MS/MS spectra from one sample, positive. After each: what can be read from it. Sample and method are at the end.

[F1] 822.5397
86.097	12	C5H12N+
91.949	5
146.982	4
162.956	11	C2H5KO4P+
184.074	100
Annotation?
Likely the lipid PC 36:3 (C44H82NO8P, [M+K]+). Another ion of the same compound would help confirm this. The spectrum may be mixed. Elutes at 613 s. CE 27.5.

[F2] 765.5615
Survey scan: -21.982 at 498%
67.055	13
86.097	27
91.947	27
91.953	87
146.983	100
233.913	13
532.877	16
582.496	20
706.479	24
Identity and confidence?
Likely the lipid PC O-34:3 (C42H80NO7P, [M+Na]+). The selected precursor is its M+1 isotope peak. Elutes at 614 s. CE 27.5.

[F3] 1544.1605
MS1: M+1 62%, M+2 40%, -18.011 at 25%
127.395	4
146.982	10
172.594	6
177.992	6
180.057	7
184.074	100	C5H15NO4P+
231.698	7
350.710	9
385.365	9
418.307	9	C22H45NO4P+
526.237	9
678.617	10
808.597	11
877.893	12
1178.864	11
Annotation?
Tentative composition C86H165N2O16P2+. Elutes at 614 s. CE 27.5.

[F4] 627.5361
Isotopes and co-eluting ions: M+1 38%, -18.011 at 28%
57.070	99	C4H9+
67.055	83	C5H7+
71.086	74	C5H11+
79.055	37	C6H7+
81.070	80	C6H9+
83.086	58	C6H11+
85.101	60	C6H13+
91.055	67	C7H7+
91.949	100
93.070	50	C7H9+
95.086	88	C7H11+
105.070	49	C8H9+
109.101	55	C8H13+
133.101	50	C10H13+
197.913	43
289.865	40
341.306	100	C21H41O3+
371.938	37
439.424	48
Which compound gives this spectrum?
Tentative composition C41H71O4+. This spectrum alone may not be enough to confirm it. Elutes at 614 s. CE 27.5.

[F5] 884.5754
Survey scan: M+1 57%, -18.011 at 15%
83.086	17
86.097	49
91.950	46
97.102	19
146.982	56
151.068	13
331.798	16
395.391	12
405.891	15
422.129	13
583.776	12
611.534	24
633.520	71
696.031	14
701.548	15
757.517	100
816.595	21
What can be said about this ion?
Low-mass fragments fit 97.102 C7H13+, 86.097 C5H12N+, 83.086 C6H11+. No formula scored well. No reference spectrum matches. Elutes at 617 s. CE 27.5.

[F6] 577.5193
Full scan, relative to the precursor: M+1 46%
55.055	15	C4H7+
57.070	39	C4H9+
67.055	14	C5H7+
69.070	37	C5H9+
71.086	33	C5H11+
81.070	54	C6H9+
83.086	40	C6H11+
85.102	36	C6H13+
91.952	100
95.086	60	C7H11+
97.101	27	C7H13+
109.102	30	C8H13+
111.118	14	C8H15+
123.118	25	C9H15+
217.798	14
265.252	20	C18H33O+
415.832	14
577.519	57	C37H69O4+ (precursor)
What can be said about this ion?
Tentative composition C37H69O4+. Class: Glycerolipids. Elutes at 617 s. CE 27.5.

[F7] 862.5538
86.097	10	C5H12N+
91.953	4
146.982	11	C2H5NaO4P+
184.074	100
185.078	15
186.079	4
611.504	9
735.496	4
What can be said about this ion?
Tentative composition C46H82NNaO10P+. Another ion of the same compound would help confirm this. The spectrum may be mixed. Elutes at 620 s. CE 27.5.

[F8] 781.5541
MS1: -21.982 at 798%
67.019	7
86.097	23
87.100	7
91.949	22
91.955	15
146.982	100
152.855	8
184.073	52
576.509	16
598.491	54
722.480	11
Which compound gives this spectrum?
Lipid PC 34:2 (C42H80NO8P, [M+Na]+); chains and positions are not fixed. The selected precursor is its M+1 isotope peak. Elutes at 621 s. CE 27.5.

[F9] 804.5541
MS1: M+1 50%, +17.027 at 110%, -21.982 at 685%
86.097	19	C5H12N+
91.947	8
91.954	13
113.017	4
146.982	28
184.074	100	C5H15NO4P+
264.269	5	C18H34N+
588.395	6
621.489	37
Which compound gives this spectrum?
Likely the lipid PC 38:7 (C46H78NO8P, [M+H]+). A better scan would help confirm this. Elutes at 621 s. CE 27.5.

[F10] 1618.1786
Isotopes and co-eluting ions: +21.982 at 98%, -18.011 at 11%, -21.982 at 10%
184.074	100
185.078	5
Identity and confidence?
Tentative composition C90H168N2NaO16P2+. Elutes at 623 s. CE 27.5.

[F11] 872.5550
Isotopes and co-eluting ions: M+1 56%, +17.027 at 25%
86.097	87	C5H12N+
91.952	44
112.098	7
162.956	100	C2H5KO4P+
183.034	8
286.781	9
498.052	9
651.534	10
813.482	25	C45H75KO8P+
Best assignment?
Likely the lipid PC 40:6 (C48H84NO8P, [M+K]+). Another ion of the same compound would help confirm this. Elutes at 623 s. CE 27.5.

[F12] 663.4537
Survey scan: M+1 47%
55.029	6
91.953	26
121.062	5
136.134	6
145.860	5
439.202	31	C26H32O4P+
495.267	100	C30H40O4P+
551.328	42	C34H48O4P+
607.391	11	C38H56O4P+
Best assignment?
[M+H]+ of C42H63O4P; probably Tris(2,4-di-tert-butylphenyl)phosphate, CC(C)(C)c1ccc(OP(=O)(Oc2ccc(C(C)(C)C)cc2C(C)(C)C)Oc2ccc(C(C)(C)C)cc2C(C)(C)C)c(C(C)(C)C)c1 or a near isomer. Elutes at 623 s. CE 27.5.
Chance of each structure for C42H63O4P [M+H]+: Tris(2,4-di-tert-butylphenyl)phosphate, CC(C)(C)c1ccc(OP(=O)(Oc2ccc(C(C)(C)C)cc2C(C)(C)C)Oc2ccc(C(C)(C)C)cc2C(C)(C)C)c(C(C)(C)C)c1 (0.39); tris(3,5-ditert-butylphenyl) phosphate, CC(C)(C)c1cc(OP(=O)(Oc2cc(C(C)(C)C)cc(C(C)(C)C)c2)Oc2cc(C(C)(C)C)cc(C(C)(C)C)c2)cc(C(C)(C)C)c1 (0.04); none of these (0.57)

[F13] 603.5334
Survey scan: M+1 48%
55.055	26	C4H7+
57.071	31	C4H9+
67.055	56	C5H7+
69.071	36	C5H9+
71.086	50	C5H11+
81.070	66	C6H9+
83.086	59	C6H11+
91.953	57
95.086	100	C7H11+
97.102	45	C7H13+
107.086	28	C8H11+
109.102	57	C8H13+
121.102	27	C9H13+
123.117	37	C9H15+
135.117	26	C10H15+
149.134	24	C11H17+
149.989	20
317.802	21
371.787	19
599.930	18
603.537	42	C39H71O4+ (precursor)
What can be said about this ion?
C39H71O4+; most likely C39H72O5 as [M+H-H2O]+. No structure assigned. Elutes at 626 s. CE 27.5.

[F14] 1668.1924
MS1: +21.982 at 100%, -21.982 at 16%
146.982	4
184.074	100	C5H15NO4P+
649.521	4
650.526	4
673.519	6
674.526	5
834.607	4
Annotation?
Lipid PC 40:6 (C48H84NO8P, [2M+H]+); chains and positions are not fixed. Another ion of the same compound would help confirm this. Elutes at 626 s. CE 27.5.

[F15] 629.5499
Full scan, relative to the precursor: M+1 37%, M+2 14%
57.070	83	C4H9+
67.055	52	C5H7+
69.070	30	C5H9+
71.086	71	C5H11+
79.054	26	C6H7+
81.070	75	C6H9+
83.086	45	C6H11+
85.101	48	C6H13+
91.055	22	C7H7+
91.949	29
93.070	67	C7H9+
95.086	100	C7H11+
97.102	34	C7H13+
105.070	19	C8H9+
107.086	40	C8H11+
109.102	52	C8H13+
119.086	16	C9H11+
121.102	38	C9H13+
123.117	20	C9H15+
131.086	18	C10H11+
163.149	24	C12H19+
629.552	73	C41H73O4+ (precursor)
Identity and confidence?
Tentative composition C41H73O4+. Elutes at 626 s. CE 27.5.

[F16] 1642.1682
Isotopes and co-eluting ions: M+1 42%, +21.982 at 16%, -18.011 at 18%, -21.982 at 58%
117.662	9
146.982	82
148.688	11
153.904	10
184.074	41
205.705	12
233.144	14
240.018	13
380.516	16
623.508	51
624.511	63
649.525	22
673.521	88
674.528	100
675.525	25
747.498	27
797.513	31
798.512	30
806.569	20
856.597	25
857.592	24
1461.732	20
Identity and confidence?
Ion formula C92H168N2NaO16P2+; adduct and structure open. Another ion of the same compound would help confirm this. Some main peaks are unassigned, so the spectrum may be mixed. Elutes at 627 s. CE 27.5.

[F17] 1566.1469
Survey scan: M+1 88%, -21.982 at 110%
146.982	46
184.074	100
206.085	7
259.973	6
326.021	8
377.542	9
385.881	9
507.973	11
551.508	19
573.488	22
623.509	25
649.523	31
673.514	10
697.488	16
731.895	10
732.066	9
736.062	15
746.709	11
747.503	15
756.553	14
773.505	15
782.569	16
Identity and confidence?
Tentative composition C86H164N2NaO16P2+. Another ion of the same compound would help confirm this. Some main peaks are unassigned, so the spectrum may be mixed. Elutes at 627 s. CE 27.5.

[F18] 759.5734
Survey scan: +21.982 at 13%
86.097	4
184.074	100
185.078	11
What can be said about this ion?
Likely the lipid PC 34:2 (C42H80NO8P, [M+H]+). The selected precursor is its M+1 isotope peak. Elutes at 629 s. CE 27.5.

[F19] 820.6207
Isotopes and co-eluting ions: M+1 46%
86.097	5	C5H12N+
184.074	100	C5H15NO4P+
What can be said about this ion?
C48H87NO7P+; most likely C48H86NO7P as [M+H]+. No structure assigned. Elutes at 629 s. CE 27.5.

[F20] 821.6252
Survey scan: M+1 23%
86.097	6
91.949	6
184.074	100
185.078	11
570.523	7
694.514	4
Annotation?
Likely the lipid PC O-40:6 (C48H86NO7P, [M+H]+). The selected precursor is its M+1 isotope peak. Elutes at 629 s. CE 27.5.

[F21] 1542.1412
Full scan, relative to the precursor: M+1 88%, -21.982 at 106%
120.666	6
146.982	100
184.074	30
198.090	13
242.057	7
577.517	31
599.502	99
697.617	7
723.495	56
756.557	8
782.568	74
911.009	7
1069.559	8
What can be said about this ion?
Ion formula C84H164N2NaO16P2+; adduct and structure open. Another ion of the same compound would help confirm this. Some main peaks are unassigned, so the spectrum may be mixed. Elutes at 629 s. CE 27.5.

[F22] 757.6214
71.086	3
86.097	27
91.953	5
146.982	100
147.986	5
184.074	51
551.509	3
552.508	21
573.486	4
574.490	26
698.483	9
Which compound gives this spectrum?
Ion formula C43H86N2O6P+; adduct and structure open. The spectrum may be mixed. Elutes at 629 s. CE 27.5.

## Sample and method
Mass spectrometer: Thermo Q Exactive Orbitrap
Run type: pooled QC
Sample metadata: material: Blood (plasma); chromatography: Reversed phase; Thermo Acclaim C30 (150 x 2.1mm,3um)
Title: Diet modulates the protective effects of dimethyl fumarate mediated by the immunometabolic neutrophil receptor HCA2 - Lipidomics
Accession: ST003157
